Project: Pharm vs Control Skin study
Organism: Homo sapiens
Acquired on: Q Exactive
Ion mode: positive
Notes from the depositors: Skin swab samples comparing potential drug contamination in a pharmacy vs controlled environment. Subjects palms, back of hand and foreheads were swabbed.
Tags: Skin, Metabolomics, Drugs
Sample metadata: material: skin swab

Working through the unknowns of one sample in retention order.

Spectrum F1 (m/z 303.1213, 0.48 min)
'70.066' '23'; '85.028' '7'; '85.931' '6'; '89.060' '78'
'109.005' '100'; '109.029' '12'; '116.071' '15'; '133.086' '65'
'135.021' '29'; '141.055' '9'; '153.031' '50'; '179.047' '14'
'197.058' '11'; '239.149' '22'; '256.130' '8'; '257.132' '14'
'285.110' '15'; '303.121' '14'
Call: Neutral losses: H2O to 285.110. Candidate ion formulas, none certain: C11H20N4O4P+ 0.55. Top candidate: [M+H]+ of C11H19N4O4P. If C11H20N4O4P+: fragment formulas: 179.047 C6H12O4P+, 153.031 C4H10O4P+, 135.021 C4H8O3P+, 109.005 C2H6O3P+, 70.066 C4H8N+.

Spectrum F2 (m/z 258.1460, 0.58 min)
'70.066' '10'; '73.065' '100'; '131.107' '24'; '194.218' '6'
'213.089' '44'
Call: Neutral losses: C2H7N to 213.089. By mass alone: 131.107 C7H15O2+, 73.065 C4H9O+, 70.066 C4H8N+.

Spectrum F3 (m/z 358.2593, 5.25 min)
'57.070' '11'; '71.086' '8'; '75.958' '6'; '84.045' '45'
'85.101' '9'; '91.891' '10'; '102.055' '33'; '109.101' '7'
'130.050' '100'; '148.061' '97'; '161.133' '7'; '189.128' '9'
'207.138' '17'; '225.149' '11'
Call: [M+H]+ of C19H35NO5; probably 2-(tetradecanoylamino)pentanedioic acid, CCCCCCCCCCCCCC(=O)NC(CCC(=O)O)C(=O)O or a near isomer.
Ranked candidates for C19H35NO5 [M+H]+: 2-(tetradecanoylamino)pentanedioic acid, CCCCCCCCCCCCCC(=O)NC(CCC(=O)O)C(=O)O 0.83 | not listed 0.17
Peak formulas, by exact mass: 225.149: C13H21O3+ | 189.128: C13H17O+ | 161.133: C12H17+ | 148.061: C5H10NO4+ | 130.050: C5H8NO3+ | 109.101: C8H13+ | 102.055: C4H8NO2+ | 85.101: C6H13+ | 84.045: C4H6NO+ | 71.086: C5H11+ | 57.070: C4H9+

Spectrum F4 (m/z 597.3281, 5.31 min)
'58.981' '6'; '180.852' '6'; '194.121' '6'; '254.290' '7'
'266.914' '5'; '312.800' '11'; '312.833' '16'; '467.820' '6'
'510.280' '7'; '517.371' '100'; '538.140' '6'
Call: Tentatively CCCCCCCCCCCCOCCOCCOCCOCCOCCOCCOCCOS(=O)(=O)O or a related isomer (C26H54O11S, [M+Na]+). This ion alone may not settle the call.
Peak formulas, by exact mass: 517.371: C26H54NaO8+ (loss of SO3)

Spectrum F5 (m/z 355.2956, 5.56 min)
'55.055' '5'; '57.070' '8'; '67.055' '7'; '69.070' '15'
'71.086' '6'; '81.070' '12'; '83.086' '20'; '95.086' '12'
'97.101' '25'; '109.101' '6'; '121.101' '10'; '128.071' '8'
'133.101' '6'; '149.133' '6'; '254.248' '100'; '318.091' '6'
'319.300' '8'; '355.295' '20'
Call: Ion C20H39N2O3+, likely [M+H]+ of C20H38N2O3; structure open.
Peak formulas, by exact mass: 355.295: C20H39N2O3+ precursor | 254.248: C16H32NO+ | 149.133: C11H17+ | 133.101: C10H13+ | 128.071: C6H10NO2+ | 121.101: C9H13+ | 109.101: C8H13+ | 97.101: C7H13+ | 95.086: C7H11+ | 83.086: C6H11+ | 81.070: C6H9+ | 71.086: C5H11+ | 69.070: C5H9+ | 67.055: C5H7+ | 57.070: C4H9+ | 55.055: C4H7+

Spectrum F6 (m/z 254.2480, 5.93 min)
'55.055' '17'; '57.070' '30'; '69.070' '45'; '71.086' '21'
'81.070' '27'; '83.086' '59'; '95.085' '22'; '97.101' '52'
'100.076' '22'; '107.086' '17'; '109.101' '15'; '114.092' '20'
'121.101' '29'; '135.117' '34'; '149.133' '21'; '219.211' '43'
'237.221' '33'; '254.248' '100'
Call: Ion C16H32NO+, likely [M+H]+ of C16H31NO; structure open. Likely class: Fatty Acyls.
Peak formulas, by exact mass: 254.248: C16H32NO+ precursor | 237.221: C16H29O+ (loss of NH3) | 219.211: C16H27+ (loss of H2O + NH3) | 135.117: C10H15+ | 121.101: C9H13+ | 114.092: C6H12NO+ | 109.101: C8H13+ | 107.086: C8H11+ | 100.076: C5H10NO+ | 97.101: C7H13+ | 95.085: C7H11+ | 83.086: C6H11+ | 81.070: C6H9+ | 71.086: C5H11+ | 69.070: C5H9+ | 57.070: C4H9+ | 55.055: C4H7+
